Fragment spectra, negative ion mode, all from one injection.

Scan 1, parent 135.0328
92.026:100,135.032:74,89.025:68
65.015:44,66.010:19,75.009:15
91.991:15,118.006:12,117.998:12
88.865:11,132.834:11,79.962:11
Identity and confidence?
Mass differences fit NH3 to 118.006, HNCO to 92.026. No formula scored well. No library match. Retention time: 893 s. Energy setting: 53.

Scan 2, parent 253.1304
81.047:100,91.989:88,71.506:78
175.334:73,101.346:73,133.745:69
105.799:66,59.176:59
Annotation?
Likely formula C11H18N4O3 ([M-H]-, ion C11H17N4O3-). Some main peaks are unassigned, so the spectrum may be mixed. Retention time: 893 s. Energy setting: 53.

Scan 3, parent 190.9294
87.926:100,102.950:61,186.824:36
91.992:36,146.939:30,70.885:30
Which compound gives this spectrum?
Likely inorganic or metal-containing ion. (p = 0.65). Retention time: 893 s. Energy setting: 53.

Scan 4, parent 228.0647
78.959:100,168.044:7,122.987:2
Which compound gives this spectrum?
[M+HCOO]- of C5H14NO4P, probably Phosphocholine, C[N+](C)(C)CCOP(=O)([O-])O. (p = 0.86). Retention time: 896 s. Energy setting: 53.
Assigned peaks: 78.959 O3P- metaphosphate | 168.044 C4H11NO4P- from *[N+](C)(C)CCOP(=O)([O-])O
Chance of each structure: Phosphocholine, C[N+](C)(C)CCOP(=O)([O-])O as [M+HCOO]- 0.86 | Demanyl phosphate, CN(C)CCOP(=O)(O)O as [M+CH3COO]- 0.03 | none of these 0.11

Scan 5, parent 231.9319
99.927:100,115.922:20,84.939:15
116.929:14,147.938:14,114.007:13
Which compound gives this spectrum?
Likely inorganic or metal-containing ion. (p = 0.80). Retention time: 896 s. Energy setting: 53.

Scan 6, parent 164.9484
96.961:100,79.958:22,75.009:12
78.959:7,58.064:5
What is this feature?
Likely inorganic or metal-containing ion. (p = 0.80) The spectrum may be mixed. Retention time: 899 s. Energy setting: 53.

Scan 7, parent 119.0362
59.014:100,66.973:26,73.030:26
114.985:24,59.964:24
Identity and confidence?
Ion formula probably C5H3N4-. Some main peaks are unassigned, so the spectrum may be mixed. Retention time: 900 s. Energy setting: 53.

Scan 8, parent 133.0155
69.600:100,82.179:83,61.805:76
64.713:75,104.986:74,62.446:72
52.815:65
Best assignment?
Ion formula probably C5HN4O-. A better scan would help confirm this. Some main peaks are unassigned, so the spectrum may be mixed. Retention time: 900 s. Energy setting: 53.

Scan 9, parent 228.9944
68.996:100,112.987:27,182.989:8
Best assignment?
Ion formula probably C4H3F6O4-. (p = 0.84). Retention time: 902 s. Energy setting: 53.
Assigned peaks: 68.996 CF3- | 182.989 C3HF6O2- (CH2O2 lost)

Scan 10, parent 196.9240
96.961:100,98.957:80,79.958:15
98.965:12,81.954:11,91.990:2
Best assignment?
Likely inorganic or metal-containing ion. (p = 0.80). Retention time: 902 s. Energy setting: 53.

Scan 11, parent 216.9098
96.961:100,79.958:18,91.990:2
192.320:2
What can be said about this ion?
Likely inorganic or metal-containing ion. A better scan would help confirm this. (p = 0.78). Retention time: 902 s. Energy setting: 53.

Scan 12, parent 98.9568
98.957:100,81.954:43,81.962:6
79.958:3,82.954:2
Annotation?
Likely inorganic or metal-containing ion. (p = 0.80). Retention time: 902 s. Energy setting: 53.

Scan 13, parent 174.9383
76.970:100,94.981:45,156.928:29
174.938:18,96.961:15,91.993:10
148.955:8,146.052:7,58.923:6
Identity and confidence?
Likely inorganic or metal-containing ion. (p = 0.80). Retention time: 903 s. Energy setting: 53.

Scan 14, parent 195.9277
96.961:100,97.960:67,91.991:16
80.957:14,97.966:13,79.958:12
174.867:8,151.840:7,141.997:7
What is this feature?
Likely inorganic or metal-containing ion. (p = 0.80). Retention time: 903 s. Energy setting: 53.

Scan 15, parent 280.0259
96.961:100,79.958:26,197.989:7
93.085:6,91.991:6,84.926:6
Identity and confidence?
Likely inorganic or metal-containing ion. (p = 0.80). Retention time: 903 s. Energy setting: 53.

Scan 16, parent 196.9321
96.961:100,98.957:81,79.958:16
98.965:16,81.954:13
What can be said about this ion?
Likely inorganic or metal-containing ion. (p = 0.80) The spectrum may be mixed. Retention time: 903 s. Energy setting: 53.

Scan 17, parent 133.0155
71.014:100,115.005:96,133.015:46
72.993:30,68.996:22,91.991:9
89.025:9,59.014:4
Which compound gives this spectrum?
Ion formula probably C5HN4O-. A better scan would help confirm this. Retention time: 905 s. Energy setting: 53.

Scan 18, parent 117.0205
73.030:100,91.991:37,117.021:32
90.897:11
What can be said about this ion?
Ion formula probably C5HN4-. This ion alone may not settle the call. Retention time: 905 s. Energy setting: 53.

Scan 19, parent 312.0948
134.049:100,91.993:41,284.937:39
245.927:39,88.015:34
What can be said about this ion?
Tentatively Adenosine, Nc1ncnc2c1ncn2C1OC(CO)C(O)C1O or a related isomer (C10H13N5O4, [M+HCOO]-). (p = 0.52). Retention time: 906 s. Energy setting: 53.
Assigned peaks: 134.049 C7H6N2O-•
Chance of each structure for C10H13N5O4 [M+HCOO]-: Adenosine, Nc1ncnc2c1ncn2C1OC(CO)C(O)C1O 0.34 | none of these 0.66

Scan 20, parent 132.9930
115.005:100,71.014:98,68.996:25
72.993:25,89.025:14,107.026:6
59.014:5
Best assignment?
Small ions: 71.014 C3H3O2-. No formula scored well. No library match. The spectrum may be mixed. Retention time: 906 s. Energy setting: 53.

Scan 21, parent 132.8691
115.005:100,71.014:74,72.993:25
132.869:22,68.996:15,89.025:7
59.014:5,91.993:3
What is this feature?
No formula scored well. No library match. The spectrum may be mixed. Retention time: 909 s. Energy setting: 53.

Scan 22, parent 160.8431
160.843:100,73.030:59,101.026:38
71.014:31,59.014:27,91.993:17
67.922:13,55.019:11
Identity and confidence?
No formula scored well. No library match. The spectrum may be mixed. Retention time: 912 s. Energy setting: 53.

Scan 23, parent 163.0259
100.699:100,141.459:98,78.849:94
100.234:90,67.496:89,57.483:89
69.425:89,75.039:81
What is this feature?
Ion formula probably C6H3N4O2-. A better scan would help confirm this. Some main peaks are unassigned, so the spectrum may be mixed. The spectrum may be mixed. Retention time: 912 s. Energy setting: 53.

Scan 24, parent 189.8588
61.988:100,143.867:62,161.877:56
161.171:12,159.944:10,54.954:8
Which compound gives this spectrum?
Likely inorganic or metal-containing ion. A better scan would help confirm this. (p = 0.78). Retention time: 912 s. Energy setting: 53.

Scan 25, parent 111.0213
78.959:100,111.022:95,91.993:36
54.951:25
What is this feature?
Likely inorganic or metal-containing ion. (p = 0.80). Retention time: 912 s. Energy setting: 53.

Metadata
Source: Mus musculus
MS platform: Thermo Q Exactive Orbitrap
Sample: treatment: vehicle (saline); material: duodenum intestinal content; time: 4 h after injection; sample source: Intestinal content; chromatography: HILIC; Merck SeQuant ZIC-HILIC (150 x 2.1 mm, 5 µm); treatment group: Vehicle
Data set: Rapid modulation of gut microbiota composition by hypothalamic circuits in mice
